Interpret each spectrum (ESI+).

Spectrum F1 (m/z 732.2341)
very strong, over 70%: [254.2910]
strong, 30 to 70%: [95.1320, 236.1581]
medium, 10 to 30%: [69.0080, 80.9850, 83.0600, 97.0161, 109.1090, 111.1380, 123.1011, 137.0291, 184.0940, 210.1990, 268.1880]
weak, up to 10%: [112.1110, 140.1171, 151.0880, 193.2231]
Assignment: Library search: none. Formula: undetermined. RT 17.7 min.

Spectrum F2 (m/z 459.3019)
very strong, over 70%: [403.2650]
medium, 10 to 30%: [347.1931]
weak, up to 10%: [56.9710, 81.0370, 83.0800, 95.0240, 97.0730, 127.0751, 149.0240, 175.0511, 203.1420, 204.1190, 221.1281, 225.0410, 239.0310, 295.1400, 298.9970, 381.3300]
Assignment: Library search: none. Formula: undetermined. RT 17.7 min.

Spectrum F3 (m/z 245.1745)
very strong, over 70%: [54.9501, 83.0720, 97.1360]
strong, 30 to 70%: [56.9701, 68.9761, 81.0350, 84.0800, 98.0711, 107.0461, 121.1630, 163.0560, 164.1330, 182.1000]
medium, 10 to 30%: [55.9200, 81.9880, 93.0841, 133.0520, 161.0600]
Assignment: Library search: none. Formula: undetermined. RT 17.8 min.

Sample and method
Organism or sample type: Homo sapiens
Acquired on: Orbitrap Eclipse
Study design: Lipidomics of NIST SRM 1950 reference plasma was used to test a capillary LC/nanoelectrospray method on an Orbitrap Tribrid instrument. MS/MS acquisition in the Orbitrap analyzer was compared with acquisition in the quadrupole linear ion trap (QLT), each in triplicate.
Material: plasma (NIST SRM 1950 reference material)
Method: MS/MS in quadrupole linear ion trap
Study: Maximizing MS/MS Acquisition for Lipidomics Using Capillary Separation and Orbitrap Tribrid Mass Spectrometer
Tags: lipidomics, nanoLC, tribrid instrument
